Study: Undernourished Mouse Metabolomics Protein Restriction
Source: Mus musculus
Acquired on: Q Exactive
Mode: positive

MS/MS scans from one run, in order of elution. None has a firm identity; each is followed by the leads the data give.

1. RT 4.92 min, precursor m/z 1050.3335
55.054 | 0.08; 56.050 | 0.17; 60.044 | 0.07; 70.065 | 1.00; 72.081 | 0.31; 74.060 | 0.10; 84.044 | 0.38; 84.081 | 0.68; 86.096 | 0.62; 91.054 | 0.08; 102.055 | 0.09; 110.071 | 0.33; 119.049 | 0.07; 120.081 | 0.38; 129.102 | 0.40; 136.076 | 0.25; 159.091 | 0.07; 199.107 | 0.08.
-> Low-mass fragments fit 159.091 C10H11N2+, 136.076 C8H10NO+, 120.081 C8H10N+, 102.055 C4H8NO2+, 91.054 C7H7+, 86.096 C5H12N+, 84.081 C5H10N+, 84.044 C4H6NO+, 74.060 C3H8NO+, 72.081 C4H10N+, 70.065 C4H8N+, 60.044 C2H6NO+, 56.050 C3H6N+, 55.054 C4H7+. Possible markers: 136.076 (tyrosine immonium), 120.081 (phenylalanine immonium), 86.096 (leucine or isoleucine immonium). No confident formula. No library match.

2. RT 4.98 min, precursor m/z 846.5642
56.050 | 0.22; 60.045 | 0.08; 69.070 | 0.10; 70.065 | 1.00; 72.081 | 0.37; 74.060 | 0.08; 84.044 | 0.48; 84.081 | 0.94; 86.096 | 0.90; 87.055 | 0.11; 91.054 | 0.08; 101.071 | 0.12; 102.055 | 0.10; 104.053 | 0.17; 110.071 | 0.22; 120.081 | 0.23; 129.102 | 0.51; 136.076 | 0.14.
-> Low-mass fragments fit 136.076 C8H10NO+, 120.081 C8H10N+, 102.055 C4H8NO2+, 101.071 C4H9N2O+, 91.054 C7H7+, 87.055 C3H7N2O+, 86.096 C5H12N+, 84.081 C5H10N+, 84.044 C4H6NO+, 74.060 C3H8NO+, 72.081 C4H10N+, 70.065 C4H8N+, 69.070 C5H9+, 60.045 C2H6NO+, 56.050 C3H6N+. Possible markers: 120.081 (phenylalanine immonium), 86.096 (leucine or isoleucine immonium), 84.081 (lysine or pipecolate immonium). No confident formula. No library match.

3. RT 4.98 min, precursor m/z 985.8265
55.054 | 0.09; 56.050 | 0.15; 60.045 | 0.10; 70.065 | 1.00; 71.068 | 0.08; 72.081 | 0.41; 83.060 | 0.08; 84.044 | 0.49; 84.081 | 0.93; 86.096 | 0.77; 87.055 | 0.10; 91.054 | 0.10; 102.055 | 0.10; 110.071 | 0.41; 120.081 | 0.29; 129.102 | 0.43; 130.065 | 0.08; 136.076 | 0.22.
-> Low-mass fragments fit 130.065 C9H8N+, 120.081 C8H10N+, 102.055 C4H8NO2+, 91.054 C7H7+, 87.055 C3H7N2O+, 86.096 C5H12N+, 84.081 C5H10N+, 84.044 C4H6NO+, 83.060 C4H7N2+, 72.081 C4H10N+, 70.065 C4H8N+, 60.045 C2H6NO+, 56.050 C3H6N+, 55.054 C4H7+. Possible markers: 120.081 (phenylalanine immonium), 86.096 (leucine or isoleucine immonium), 84.081 (lysine or pipecolate immonium). No confident formula. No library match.

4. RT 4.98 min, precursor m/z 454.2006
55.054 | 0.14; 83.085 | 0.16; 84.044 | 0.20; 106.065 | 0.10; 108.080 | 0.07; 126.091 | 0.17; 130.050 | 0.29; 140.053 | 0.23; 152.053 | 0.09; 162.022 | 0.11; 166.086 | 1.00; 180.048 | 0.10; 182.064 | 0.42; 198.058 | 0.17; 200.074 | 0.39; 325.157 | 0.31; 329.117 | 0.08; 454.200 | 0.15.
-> Best ion formula, uncertain: C21H32N3O6S+.
Peak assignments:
- 454.200 precursor
- 329.117 C14H21N2O5S+ (C7H11NO lost)
- 325.157 C16H25N2O3S+ (C5H7NO3 lost)
- 200.074 C9H14NO2S+
- 198.058 C9H12NO2S+
- 182.064 C9H12NOS+
- 180.048 C9H10NOS+
- 166.086 C9H12NO2+
- 162.022 C5H8NO3S+
- 152.053 C8H10NS+
- 140.053 C7H10NS+
- 130.050 C5H8NO3+
- 126.091 C7H12NO+
- 108.080 C7H10N+
- 106.065 C7H8N+
- 84.044 C4H6NO+
- 83.085 C6H11+
- 55.054 C4H7+

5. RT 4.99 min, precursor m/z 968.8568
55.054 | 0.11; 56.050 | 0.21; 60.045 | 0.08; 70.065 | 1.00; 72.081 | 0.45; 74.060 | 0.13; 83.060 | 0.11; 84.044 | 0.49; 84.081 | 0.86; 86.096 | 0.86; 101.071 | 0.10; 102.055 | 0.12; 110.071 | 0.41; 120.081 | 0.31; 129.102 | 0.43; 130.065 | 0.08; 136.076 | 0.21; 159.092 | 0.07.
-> Low-mass fragments fit 136.076 C8H10NO+, 130.065 C9H8N+, 120.081 C8H10N+, 102.055 C4H8NO2+, 101.071 C4H9N2O+, 86.096 C5H12N+, 84.081 C5H10N+, 84.044 C4H6NO+, 83.060 C4H7N2+, 74.060 C3H8NO+, 72.081 C4H10N+, 70.065 C4H8N+, 60.045 C2H6NO+, 56.050 C3H6N+, 55.054 C4H7+. Possible markers: 136.076 (tyrosine immonium), 120.081 (phenylalanine immonium), 86.096 (leucine or isoleucine immonium). No confident formula. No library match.

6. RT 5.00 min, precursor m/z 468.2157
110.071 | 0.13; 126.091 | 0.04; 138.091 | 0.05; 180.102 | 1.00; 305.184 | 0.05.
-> Candidate ion formulas, none certain: C22H34N3O6S+, score 0.09. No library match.

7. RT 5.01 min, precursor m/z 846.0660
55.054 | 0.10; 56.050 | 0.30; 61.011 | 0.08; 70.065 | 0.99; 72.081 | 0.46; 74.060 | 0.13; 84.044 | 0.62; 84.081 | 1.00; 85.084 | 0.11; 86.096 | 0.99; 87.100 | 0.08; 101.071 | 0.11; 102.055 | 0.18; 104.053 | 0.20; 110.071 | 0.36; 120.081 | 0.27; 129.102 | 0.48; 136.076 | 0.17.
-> Low-mass fragments fit 136.076 C8H10NO+, 120.081 C8H10N+, 102.055 C4H8NO2+, 101.071 C4H9N2O+, 86.096 C5H12N+, 84.081 C5H10N+, 84.044 C4H6NO+, 74.060 C3H8NO+, 72.081 C4H10N+, 70.065 C4H8N+, 56.050 C3H6N+, 55.054 C4H7+. Possible markers: 136.076 (tyrosine immonium), 120.081 (phenylalanine immonium), 86.096 (leucine or isoleucine immonium). No confident formula. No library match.

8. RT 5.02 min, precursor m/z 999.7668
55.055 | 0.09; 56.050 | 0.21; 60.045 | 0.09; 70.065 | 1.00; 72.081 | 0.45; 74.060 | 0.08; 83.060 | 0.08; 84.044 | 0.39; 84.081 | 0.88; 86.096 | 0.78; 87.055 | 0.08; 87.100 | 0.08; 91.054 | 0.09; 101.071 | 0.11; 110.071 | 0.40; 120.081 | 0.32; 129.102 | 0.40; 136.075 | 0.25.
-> Low-mass fragments fit 120.081 C8H10N+, 101.071 C4H9N2O+, 91.054 C7H7+, 87.055 C3H7N2O+, 86.096 C5H12N+, 84.081 C5H10N+, 84.044 C4H6NO+, 83.060 C4H7N2+, 74.060 C3H8NO+, 72.081 C4H10N+, 70.065 C4H8N+, 60.045 C2H6NO+, 56.050 C3H6N+, 55.055 C4H7+. Possible markers: 120.081 (phenylalanine immonium), 86.096 (leucine or isoleucine immonium), 84.081 (lysine or pipecolate immonium). No confident formula. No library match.
